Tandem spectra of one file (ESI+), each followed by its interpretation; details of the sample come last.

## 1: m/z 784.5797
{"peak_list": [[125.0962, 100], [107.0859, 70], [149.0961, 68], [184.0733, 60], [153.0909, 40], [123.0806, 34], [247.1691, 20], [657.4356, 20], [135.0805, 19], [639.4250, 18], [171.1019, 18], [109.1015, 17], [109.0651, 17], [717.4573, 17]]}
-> Low-mass fragments fit 171.1019 C9H15O3+, 149.0961 C10H13O+, 135.0805 C9H11O+, 125.0962 C8H13O+, 123.0806 C8H11O+, 109.1015 C8H13+, 109.0651 C7H9O+, 107.0859 C8H11+. No confident formula. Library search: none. Elutes at 13.2 min.

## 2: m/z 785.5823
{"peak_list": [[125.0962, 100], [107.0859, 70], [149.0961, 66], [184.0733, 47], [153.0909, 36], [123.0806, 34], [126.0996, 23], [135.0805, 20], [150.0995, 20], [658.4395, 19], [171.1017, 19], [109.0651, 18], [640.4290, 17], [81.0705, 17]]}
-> Low-mass fragments fit 171.1017 C9H15O3+, 149.0961 C10H13O+, 135.0805 C9H11O+, 125.0962 C8H13O+, 123.0806 C8H11O+, 109.0651 C7H9O+, 107.0859 C8H11+, 81.0705 C6H9+. No confident formula. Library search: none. Elutes at 13.4 min.

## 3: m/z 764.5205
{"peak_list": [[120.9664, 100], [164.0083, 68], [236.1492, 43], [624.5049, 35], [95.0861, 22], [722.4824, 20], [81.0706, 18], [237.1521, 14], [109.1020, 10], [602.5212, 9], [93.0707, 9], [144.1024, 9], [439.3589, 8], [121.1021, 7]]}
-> Main product ions: 236.1492 C10H22NO5+, 164.0083 C2H8NNaO4P+, 95.0861 C7H11+. Ion formula C41H76NNaO8P+; adduct and structure open. Elutes at 13.5 min.

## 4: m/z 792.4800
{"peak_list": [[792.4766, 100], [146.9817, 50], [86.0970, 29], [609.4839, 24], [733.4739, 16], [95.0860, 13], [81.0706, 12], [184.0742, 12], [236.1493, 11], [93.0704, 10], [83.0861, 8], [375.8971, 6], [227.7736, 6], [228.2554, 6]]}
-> Low-mass fragments fit 95.0860 C7H11+, 93.0704 C7H9+, 86.0970 C5H12N+, 83.0861 C6H11+, 81.0706 C6H9+. No confident formula. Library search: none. Elutes at 13.6 min.

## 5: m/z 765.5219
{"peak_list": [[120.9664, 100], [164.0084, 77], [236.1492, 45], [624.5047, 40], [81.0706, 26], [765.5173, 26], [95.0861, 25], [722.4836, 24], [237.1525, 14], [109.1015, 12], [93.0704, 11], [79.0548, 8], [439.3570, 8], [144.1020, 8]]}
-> Precursor loses C2H8NO4P to 624.5047. Ion formula probably C41H76NNaO8P+. Likely class: Glycerophospholipids. What was isolated is the M+1 isotope of that ion. Elutes at 13.6 min.

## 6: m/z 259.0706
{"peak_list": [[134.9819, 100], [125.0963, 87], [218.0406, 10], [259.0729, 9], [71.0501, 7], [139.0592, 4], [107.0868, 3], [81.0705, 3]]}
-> Ion formula probably C9H17NaO5P+. Another ion of the same compound would help confirm this. Elutes at 13.9 min.

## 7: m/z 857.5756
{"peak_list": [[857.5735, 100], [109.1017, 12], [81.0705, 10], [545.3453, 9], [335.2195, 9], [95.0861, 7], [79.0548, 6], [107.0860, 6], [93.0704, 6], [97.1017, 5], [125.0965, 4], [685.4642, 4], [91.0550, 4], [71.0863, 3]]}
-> Low-mass fragments fit 125.0965 C8H13O+, 109.1017 C8H13+, 107.0860 C8H11+, 97.1017 C7H13+, 95.0861 C7H11+, 93.0704 C7H9+, 81.0705 C6H9+, 79.0548 C6H7+. No confident formula. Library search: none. Elutes at 14.1 min.

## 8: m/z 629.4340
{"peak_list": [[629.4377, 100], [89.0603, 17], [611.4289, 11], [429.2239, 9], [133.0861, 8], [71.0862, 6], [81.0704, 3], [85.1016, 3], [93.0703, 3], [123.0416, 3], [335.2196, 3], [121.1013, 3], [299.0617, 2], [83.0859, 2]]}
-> Low-mass fragments fit 133.0861 C6H13O3+, 121.1013 C9H13+, 93.0703 C7H9+, 89.0603 C4H9O2+, 85.1016 C6H13+, 83.0859 C6H11+, 81.0704 C6H9+, 71.0862 C5H11+. No confident formula. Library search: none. Elutes at 14.2 min.

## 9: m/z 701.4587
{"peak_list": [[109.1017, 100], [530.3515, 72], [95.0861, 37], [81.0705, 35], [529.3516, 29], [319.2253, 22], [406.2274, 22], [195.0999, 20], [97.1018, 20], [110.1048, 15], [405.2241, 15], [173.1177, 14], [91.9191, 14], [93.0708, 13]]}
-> Low-mass fragments fit 173.1177 C9H17O3+, 109.1017 C8H13+, 97.1018 C7H13+, 95.0861 C7H11+, 81.0705 C6H9+. No confident formula. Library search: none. Elutes at 14.3 min.

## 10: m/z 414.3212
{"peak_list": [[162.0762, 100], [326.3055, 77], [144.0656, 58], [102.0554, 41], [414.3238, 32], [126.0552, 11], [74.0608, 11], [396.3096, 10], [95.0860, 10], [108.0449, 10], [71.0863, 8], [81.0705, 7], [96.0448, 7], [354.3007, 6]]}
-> Peaks explained: 326.3055 C20H40NO2+, 162.0762 C6H12NO4+, 144.0656 C6H10NO3+. [M+H]+ of C23H43NO5; a weak lead is Glu-C18:0, CCCCCCCCCCCCCCCCCC(=O)NC(CCC(=O)O)C(=O)O or something close to it. Elutes at 14.4 min.

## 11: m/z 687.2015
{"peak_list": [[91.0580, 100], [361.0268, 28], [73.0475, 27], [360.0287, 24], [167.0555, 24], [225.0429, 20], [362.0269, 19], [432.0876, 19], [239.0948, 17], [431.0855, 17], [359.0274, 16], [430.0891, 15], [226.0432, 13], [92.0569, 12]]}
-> No confident formula. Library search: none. Elutes at 14.4 min.

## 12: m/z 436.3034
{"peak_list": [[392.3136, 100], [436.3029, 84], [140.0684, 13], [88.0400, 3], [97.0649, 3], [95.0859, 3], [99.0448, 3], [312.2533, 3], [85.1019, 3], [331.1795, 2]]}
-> Precursor loses CO2 to 392.3136. Assigned ions: 392.3136 C22H43NNaO3+, 140.0684 C5H11NNaO2+. Ion formula probably C23H43NNaO5+. Elutes at 14.6 min.
Structure candidates for C23H43NO5 [M+Na]+, most likely first: Glu-C18:0, CCCCCCCCCCCCCCCCCC(=O)NC(CCC(=O)O)C(=O)O 0.10; something else 0.90

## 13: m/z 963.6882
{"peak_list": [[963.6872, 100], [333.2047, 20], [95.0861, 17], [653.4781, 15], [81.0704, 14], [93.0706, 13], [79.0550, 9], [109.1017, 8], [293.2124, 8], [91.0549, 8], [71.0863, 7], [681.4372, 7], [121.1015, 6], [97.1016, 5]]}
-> Fragments: 653.4781 C34H70O9P+, 95.0861 C7H11+, 93.0706 C7H9+, 81.0704 C6H9+. Ion formula probably C52H100O13P+. Elutes at 14.9 min.

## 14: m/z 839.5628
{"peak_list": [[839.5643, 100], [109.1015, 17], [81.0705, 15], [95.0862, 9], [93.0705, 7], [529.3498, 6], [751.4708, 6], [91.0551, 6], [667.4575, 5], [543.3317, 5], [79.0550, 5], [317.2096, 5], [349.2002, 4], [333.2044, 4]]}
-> Low-mass fragments fit 109.1015 C8H13+, 95.0862 C7H11+, 93.0705 C7H9+, 81.0705 C6H9+. No confident formula. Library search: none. Elutes at 15.0 min.

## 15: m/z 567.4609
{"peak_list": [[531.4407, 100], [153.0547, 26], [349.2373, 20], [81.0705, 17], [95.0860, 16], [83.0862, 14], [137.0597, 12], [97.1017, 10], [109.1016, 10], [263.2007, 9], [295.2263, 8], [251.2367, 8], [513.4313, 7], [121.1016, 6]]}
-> Precursor loses 2 H2O to 531.4407. Tentative formulas, best first: C34H63O6+ (score 0.75, explains 86%). The first would be C34H62O6 as [M+H]+. Under C34H63O6+: fragment formulas: 531.4407 C34H59O4+, 153.0547 C8H9O3+, 81.0705 C6H9+. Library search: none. Elutes at 15.0 min.

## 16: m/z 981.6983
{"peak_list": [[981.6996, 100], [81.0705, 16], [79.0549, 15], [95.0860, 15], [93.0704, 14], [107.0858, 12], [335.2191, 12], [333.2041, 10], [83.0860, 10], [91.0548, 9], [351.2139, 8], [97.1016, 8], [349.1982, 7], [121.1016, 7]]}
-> Low-mass fragments fit 107.0858 C8H11+, 97.1016 C7H13+, 95.0860 C7H11+, 93.0704 C7H9+, 91.0548 C7H7+, 83.0860 C6H11+, 81.0705 C6H9+, 79.0549 C6H7+. No confident formula. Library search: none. Elutes at 15.0 min.

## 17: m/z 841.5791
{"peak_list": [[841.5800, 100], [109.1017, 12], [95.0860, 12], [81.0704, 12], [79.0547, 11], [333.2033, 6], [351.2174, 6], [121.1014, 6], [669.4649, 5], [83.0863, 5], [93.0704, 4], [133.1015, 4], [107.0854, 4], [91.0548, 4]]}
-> Low-mass fragments fit 133.1015 C10H13+, 121.1014 C9H13+, 109.1017 C8H13+, 107.0854 C8H11+, 95.0860 C7H11+, 93.0704 C7H9+, 81.0704 C6H9+, 79.0547 C6H7+. No confident formula. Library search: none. Elutes at 15.1 min.

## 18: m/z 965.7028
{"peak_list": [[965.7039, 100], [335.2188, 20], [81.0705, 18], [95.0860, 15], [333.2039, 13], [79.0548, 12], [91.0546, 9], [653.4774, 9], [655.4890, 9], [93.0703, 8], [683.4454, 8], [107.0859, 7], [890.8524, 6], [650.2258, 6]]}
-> Low-mass fragments fit 107.0859 C8H11+, 95.0860 C7H11+, 93.0703 C7H9+, 91.0546 C7H7+, 81.0705 C6H9+, 79.0548 C6H7+. No confident formula. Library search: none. Elutes at 15.2 min.

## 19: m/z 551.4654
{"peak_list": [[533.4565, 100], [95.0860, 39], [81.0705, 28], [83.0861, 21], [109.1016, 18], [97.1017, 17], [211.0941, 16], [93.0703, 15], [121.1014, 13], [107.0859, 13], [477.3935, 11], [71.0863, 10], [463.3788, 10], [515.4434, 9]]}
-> Precursor loses H2O to 533.4565. Tentative formulas, best first: C34H63O5+ (score 0.87, explains 87%). Under C34H63O5+: fragment formulas: 533.4565 C34H61O4+, 95.0860 C7H11+, 83.0861 C6H11+, 81.0705 C6H9+. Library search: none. Elutes at 15.3 min.

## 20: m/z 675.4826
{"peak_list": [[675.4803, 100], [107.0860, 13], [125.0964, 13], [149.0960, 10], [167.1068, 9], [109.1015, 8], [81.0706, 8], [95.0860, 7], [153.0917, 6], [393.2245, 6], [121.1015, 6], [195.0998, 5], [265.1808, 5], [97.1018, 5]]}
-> Low-mass fragments fit 153.0917 C9H13O2+, 149.0960 C10H13O+, 125.0964 C8H13O+, 121.1015 C9H13+, 109.1015 C8H13+, 107.0860 C8H11+, 97.1018 C7H13+, 95.0860 C7H11+. No confident formula. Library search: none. Elutes at 15.4 min.

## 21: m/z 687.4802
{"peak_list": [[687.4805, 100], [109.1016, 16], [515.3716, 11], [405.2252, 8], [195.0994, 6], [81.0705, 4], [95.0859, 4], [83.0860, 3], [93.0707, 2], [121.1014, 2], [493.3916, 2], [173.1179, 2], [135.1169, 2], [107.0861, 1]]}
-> Fragment formulas: 515.3716 C30H52NaO5+, 405.2252 C21H34NaO6+, 109.1016 C8H13+. Ion formula probably C39H68NaO8+. Elutes at 15.4 min.

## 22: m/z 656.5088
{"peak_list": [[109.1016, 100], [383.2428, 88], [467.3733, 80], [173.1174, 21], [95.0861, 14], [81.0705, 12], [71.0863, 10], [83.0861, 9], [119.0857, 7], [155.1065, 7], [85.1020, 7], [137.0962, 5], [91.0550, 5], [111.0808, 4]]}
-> Main product ions: 467.3733 C28H51O5+, 383.2428 C21H35O6+, 173.1174 C9H17O3+, 109.1016 C8H13+, 95.0861 C7H11+, 81.0705 C6H9+. Ion formula probably C37H70NO8+. Elutes at 15.4 min.

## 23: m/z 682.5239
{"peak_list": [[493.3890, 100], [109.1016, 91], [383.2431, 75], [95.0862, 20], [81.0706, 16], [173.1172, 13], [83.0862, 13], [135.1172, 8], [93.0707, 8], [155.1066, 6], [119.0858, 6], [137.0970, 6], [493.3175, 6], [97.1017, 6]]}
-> Fragments: 493.3890 C30H53O5+, 383.2431 C21H35O6+, 173.1172 C9H17O3+, 109.1016 C8H13+, 95.0862 C7H11+, 81.0706 C6H9+. Ion formula probably C39H72NO8+. Elutes at 15.4 min.

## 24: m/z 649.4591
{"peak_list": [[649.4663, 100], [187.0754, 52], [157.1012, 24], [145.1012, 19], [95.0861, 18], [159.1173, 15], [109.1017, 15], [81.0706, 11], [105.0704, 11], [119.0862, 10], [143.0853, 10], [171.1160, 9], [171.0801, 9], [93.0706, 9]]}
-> Low-mass fragments fit 159.1173 C12H15+, 157.1012 C12H13+, 145.1012 C11H13+, 119.0862 C9H11+, 109.1017 C8H13+, 105.0704 C8H9+, 95.0861 C7H11+, 81.0706 C6H9+. Tentative formulas, best first: C45H61O3+ (score 0.09, explains 87%). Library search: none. Elutes at 15.5 min.

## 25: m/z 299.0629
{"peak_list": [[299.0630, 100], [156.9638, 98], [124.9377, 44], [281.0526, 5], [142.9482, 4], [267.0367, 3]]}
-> Reads as inorganic or metal-containing ion. Elutes at 15.5 min.

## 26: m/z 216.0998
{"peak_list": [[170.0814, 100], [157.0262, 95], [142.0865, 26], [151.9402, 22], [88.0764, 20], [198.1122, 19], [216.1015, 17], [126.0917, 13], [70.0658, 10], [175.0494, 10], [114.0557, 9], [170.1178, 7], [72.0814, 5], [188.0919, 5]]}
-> Precursor loses C3H9N to 157.0262. Low-mass fragments fit 170.0814 C8H12NO3+, 142.0865 C7H12NO2+, 126.0917 C7H12NO+, 114.0557 C5H8NO2+, 88.0764 C4H10NO+, 72.0814 C4H10N+, 70.0658 C4H8N+. No confident formula. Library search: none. Elutes at 15.5 min.

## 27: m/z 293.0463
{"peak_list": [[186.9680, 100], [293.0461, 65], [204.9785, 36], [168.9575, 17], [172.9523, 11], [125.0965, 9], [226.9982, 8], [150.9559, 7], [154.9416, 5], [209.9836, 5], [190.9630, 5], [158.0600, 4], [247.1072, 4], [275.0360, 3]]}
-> Reads as inorganic or metal-containing ion. Elutes at 15.7 min.

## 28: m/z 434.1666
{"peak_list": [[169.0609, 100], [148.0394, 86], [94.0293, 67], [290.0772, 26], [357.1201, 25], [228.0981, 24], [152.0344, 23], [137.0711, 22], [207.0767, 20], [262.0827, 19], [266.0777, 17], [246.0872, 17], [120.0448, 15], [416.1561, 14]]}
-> Precursor loses H2O to 416.1561. Ion formula probably C19H24N5O7+. Elutes at 15.7 min.

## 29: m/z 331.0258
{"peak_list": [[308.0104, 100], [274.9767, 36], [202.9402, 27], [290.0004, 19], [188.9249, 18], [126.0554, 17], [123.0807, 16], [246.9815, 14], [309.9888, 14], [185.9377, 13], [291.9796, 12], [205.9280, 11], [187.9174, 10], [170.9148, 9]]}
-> Low-mass fragments fit 126.0554 C6H8NO2+, 123.0807 C8H11O+. No confident formula. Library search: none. Elutes at 15.8 min.

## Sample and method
Species: Streptomyces clavuligerus
Instrument: Q Exactive
Extract: methanol
Genotype: nocE overexpression
Project: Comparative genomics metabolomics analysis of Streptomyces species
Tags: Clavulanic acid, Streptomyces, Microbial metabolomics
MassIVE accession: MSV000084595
